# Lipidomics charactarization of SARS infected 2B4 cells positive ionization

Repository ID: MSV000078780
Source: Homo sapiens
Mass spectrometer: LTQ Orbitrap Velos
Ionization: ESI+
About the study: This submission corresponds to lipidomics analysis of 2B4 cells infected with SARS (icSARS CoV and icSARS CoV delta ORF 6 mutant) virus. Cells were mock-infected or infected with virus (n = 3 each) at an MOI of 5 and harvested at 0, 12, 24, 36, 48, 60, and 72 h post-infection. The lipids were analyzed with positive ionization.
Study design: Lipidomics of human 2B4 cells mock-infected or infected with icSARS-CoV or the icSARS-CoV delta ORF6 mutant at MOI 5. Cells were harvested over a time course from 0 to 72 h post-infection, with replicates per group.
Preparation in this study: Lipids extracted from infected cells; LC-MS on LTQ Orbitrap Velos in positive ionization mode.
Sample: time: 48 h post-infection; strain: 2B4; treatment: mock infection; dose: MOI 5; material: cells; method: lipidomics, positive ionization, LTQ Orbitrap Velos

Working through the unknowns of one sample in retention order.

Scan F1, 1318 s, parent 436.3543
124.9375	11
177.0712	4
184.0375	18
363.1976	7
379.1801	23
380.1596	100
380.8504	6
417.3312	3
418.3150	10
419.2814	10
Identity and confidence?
Composition C23H51NO4P+; not identified further. A better scan would help confirm this.

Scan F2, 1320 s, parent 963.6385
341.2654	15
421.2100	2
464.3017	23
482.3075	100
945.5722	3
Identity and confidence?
Composition C46H97N2O14P2+; not identified further. A better scan would help confirm this.
Peak formulas, by exact mass: 464.3017 = C26H42NO6+

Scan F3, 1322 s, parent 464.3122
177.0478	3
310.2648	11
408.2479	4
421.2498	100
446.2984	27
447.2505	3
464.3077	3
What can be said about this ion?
Composition C23H47NO6P+; not identified further. A better scan would help confirm this. Much of the strong signal is not assigned to this ion.

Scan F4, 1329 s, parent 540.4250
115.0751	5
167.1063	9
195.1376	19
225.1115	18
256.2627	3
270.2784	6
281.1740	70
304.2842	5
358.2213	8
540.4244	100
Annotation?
Ion formula probably C31H58NO6+.
Peak formulas, by exact mass: 540.4244 = C31H58NO6+ precursor; 358.2213 = C18H32NO6+; 304.2842 = C17H38NO3+; 281.1740 = C16H25O4+; 270.2784 = C17H36NO+; 256.2627 = C16H34NO+; 225.1115 = C12H17O4+; 195.1376 = C12H19O2+; 167.1063 = C10H15O2+; 115.0751 = C6H11O2+

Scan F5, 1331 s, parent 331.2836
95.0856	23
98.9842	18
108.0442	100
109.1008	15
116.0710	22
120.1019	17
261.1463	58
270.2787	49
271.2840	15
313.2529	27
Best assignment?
Ion formula probably C19H39O4+. A better scan would help confirm this.

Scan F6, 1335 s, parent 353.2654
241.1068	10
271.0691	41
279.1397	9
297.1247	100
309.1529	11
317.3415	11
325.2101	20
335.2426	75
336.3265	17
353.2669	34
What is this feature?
Ion formula probably C19H38NaO4+. This ion alone may not settle the call. Much of the strong signal is not assigned to this ion.

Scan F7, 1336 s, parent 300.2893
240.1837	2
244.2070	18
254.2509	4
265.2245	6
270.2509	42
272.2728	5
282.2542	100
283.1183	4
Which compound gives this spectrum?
Ion formula probably C18H38NO2+.

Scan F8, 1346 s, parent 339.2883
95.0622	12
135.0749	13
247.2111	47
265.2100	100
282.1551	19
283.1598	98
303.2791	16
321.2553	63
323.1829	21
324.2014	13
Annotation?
Ion formula probably C21H39O3+. A better scan would help confirm this. Much of the strong signal is not assigned to this ion.

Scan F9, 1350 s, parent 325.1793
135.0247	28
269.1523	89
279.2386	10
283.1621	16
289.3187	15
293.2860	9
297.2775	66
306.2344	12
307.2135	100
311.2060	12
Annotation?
Ion formula probably C21H25O3+. A better scan would help confirm this. Much of the strong signal is not assigned to this ion.

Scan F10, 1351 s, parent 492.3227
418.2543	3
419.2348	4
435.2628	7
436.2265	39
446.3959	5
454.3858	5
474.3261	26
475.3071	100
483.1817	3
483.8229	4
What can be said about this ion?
Ion formula probably C28H47NO4P+. This ion alone may not settle the call. Much of the strong signal is not assigned to this ion.

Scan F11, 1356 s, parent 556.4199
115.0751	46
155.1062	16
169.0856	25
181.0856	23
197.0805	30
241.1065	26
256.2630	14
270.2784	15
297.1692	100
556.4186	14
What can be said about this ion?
Ion formula probably C31H58NO7+.
Peak formulas, by exact mass: 556.4186 = C31H58NO7+ precursor; 297.1692 = C16H25O5+; 270.2784 = C17H36NO+; 256.2630 = C16H34NO+; 241.1065 = C12H17O5+; 197.0805 = C10H13O4+; 181.0856 = C10H13O3+; 169.0856 = C9H13O3+; 155.1062 = C9H15O2+; 115.0751 = C6H11O2+

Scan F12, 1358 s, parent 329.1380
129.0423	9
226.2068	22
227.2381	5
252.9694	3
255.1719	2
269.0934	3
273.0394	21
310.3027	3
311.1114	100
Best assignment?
Ion formula probably C19H21O5+. A better scan would help confirm this. Much of the strong signal is not assigned to this ion.

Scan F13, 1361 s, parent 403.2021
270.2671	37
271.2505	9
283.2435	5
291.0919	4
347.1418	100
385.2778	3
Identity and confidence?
Ion formula probably C23H32O4P+. A better scan would help confirm this.

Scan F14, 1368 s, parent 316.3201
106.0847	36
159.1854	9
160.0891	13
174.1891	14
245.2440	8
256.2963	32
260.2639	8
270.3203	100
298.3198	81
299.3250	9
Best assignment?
Ion formula probably C19H42NO2+. A better scan would help confirm this.

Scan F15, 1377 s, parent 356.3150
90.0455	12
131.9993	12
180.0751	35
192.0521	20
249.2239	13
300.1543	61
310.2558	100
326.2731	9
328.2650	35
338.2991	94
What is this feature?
Ion formula probably C21H42NO3+. Much of the strong signal is not assigned to this ion.

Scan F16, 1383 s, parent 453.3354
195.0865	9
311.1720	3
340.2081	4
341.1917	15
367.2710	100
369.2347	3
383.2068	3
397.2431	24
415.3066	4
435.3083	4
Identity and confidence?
Ion formula probably C30H45O3+. A better scan would help confirm this. Much of the strong signal is not assigned to this ion.

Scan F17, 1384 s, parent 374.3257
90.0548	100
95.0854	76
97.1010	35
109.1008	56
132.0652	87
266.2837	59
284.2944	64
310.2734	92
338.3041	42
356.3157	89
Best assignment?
Probably Cer 21:0;O3, C21H43NO4, as [M+H]+.
Peak formulas, by exact mass: 356.3157 = C21H42NO3+; 338.3041 = C21H40NO2+; 310.2734 = C19H36NO2+; 284.2944 = C18H38NO+; 266.2837 = C18H36N+; 132.0652 = C5H10NO3+; 109.1008 = C8H13+; 97.1010 = C7H13+; 95.0854 = C7H11+; 90.0548 = C3H8NO2+

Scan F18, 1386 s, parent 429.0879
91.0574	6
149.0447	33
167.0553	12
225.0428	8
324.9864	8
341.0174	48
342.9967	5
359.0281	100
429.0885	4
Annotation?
Reads as siloxane background ion.

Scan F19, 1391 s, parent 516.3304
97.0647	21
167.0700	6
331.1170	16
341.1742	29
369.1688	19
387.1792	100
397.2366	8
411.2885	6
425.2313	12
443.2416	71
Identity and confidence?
Likely formula C30H42O6 ([M+NH4]+, ion C30H46NO6+).
Peak formulas, by exact mass: 443.2416 = C26H35O6+; 411.2885 = C27H39O3+; 397.2366 = C25H33O4+; 387.1792 = C22H27O6+; 341.1742 = C21H25O4+; 331.1170 = C18H19O6+; 167.0700 = C9H11O3+; 97.0647 = C6H9O+

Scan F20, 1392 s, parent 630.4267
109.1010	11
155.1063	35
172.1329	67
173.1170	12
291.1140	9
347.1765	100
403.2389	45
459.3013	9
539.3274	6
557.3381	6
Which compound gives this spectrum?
Ion formula probably C37H61NO5P+.
Peak formulas, by exact mass: 557.3381 = C33H50O5P+; 459.3013 = C28H44O3P+; 403.2389 = C24H36O3P+; 347.1765 = C20H28O3P+; 291.1140 = C16H20O3P+; 172.1329 = C9H18NO2+; 155.1063 = C9H15O2+; 109.1010 = C8H13+

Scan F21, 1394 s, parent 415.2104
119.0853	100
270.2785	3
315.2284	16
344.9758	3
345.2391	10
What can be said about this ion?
Ion formula probably C24H31O6+.
Peak formulas, by exact mass: 119.0853 = C9H11+
Candidates for C24H30O6 [M+H]+, with the chance of each: 17% Dimethyldibenzylidene sorbitol, Cc1ccc(C2OC3COC(c4ccc(C)c(C)c4)OC3C(C(O)CO)O2)cc1C; 9% CCc1ccc(C2OC3COC(c4ccc(CC)cc4)OC3C(C(O)CO)O2)cc1; 74% not listed

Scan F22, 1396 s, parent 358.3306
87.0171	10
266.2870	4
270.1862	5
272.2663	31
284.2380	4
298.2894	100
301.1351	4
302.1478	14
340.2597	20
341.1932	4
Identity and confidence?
Ion formula probably C21H44NO3+. A better scan would help confirm this.

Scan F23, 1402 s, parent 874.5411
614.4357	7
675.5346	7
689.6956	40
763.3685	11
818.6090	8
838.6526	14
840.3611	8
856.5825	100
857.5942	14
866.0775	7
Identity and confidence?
Ion formula probably C45H81NO13P+. This ion alone may not settle the call. Much of the strong signal is not assigned to this ion.

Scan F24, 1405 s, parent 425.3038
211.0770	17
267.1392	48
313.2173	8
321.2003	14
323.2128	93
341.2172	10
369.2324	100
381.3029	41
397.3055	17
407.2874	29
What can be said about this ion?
Composition C28H41O3+; not identified further. A better scan would help confirm this. Much of the strong signal is not assigned to this ion.

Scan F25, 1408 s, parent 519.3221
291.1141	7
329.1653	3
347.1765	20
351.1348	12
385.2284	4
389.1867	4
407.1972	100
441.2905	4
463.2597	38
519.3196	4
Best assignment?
Formula candidates: C30H48O5P+ (score 0.50, explains 94%). Mass differences fit C4H8 to 463.2597.

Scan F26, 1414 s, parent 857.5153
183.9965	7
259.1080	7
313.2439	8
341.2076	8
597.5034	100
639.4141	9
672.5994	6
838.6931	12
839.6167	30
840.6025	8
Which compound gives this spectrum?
A weak lead: PI 36:5, C45H77O13P, [M+H]+. A better scan would help confirm this.
Peak formulas, by exact mass: 597.5034 = C43H65O+; 341.2076 = C15H34O6P+; 259.1080 = C12H20O4P+

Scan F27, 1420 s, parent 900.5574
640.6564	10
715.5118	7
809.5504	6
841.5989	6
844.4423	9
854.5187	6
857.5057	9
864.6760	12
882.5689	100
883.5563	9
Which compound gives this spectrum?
Ion formula probably C47H83NO13P+. This ion alone may not settle the call.

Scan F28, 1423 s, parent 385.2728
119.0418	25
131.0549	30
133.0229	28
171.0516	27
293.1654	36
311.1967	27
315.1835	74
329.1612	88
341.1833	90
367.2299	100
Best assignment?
Ion formula probably C25H37O3+. Much of the strong signal is not assigned to this ion.

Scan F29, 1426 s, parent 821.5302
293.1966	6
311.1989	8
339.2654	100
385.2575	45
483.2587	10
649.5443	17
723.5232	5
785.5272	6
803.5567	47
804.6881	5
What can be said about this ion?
Likely formula C46H77O10P ([M+H]+, ion C46H78O10P+). Likely class: Glycerophospholipids. A better scan would help confirm this.
Peak formulas, by exact mass: 385.2575 = C21H37O6+; 339.2654 = C17H40O4P+; 293.1966 = C14H29O6+

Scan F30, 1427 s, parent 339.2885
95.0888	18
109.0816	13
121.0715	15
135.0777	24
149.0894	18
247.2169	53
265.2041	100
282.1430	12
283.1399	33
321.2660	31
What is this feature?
Composition C21H39O3+; not identified further. A better scan would help confirm this. Much of the strong signal is not assigned to this ion.

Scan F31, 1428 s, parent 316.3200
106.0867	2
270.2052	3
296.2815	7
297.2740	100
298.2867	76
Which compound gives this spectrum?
Ion formula probably C19H42NO2+. A better scan would help confirm this.

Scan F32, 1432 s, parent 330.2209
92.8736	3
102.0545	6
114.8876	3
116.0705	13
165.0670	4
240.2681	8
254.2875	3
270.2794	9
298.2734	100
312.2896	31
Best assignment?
Fragments with one fitting formula: 116.0705 C5H10NO2+, 102.0545 C4H8NO2+.

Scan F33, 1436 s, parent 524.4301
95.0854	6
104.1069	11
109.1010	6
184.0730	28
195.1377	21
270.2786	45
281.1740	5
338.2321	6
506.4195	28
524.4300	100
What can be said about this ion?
Mass differences fit H2O to 506.4195. Fragments with one fitting formula: 109.1010 C8H13+, 104.1069 C5H14NO+, 95.0854 C7H11+. Often a marker: 104.1069 (choline); isomers are possible.

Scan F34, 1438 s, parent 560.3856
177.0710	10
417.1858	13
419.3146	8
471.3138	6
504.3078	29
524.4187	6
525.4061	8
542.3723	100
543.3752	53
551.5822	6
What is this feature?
Ion formula probably C34H55ClNO3+.
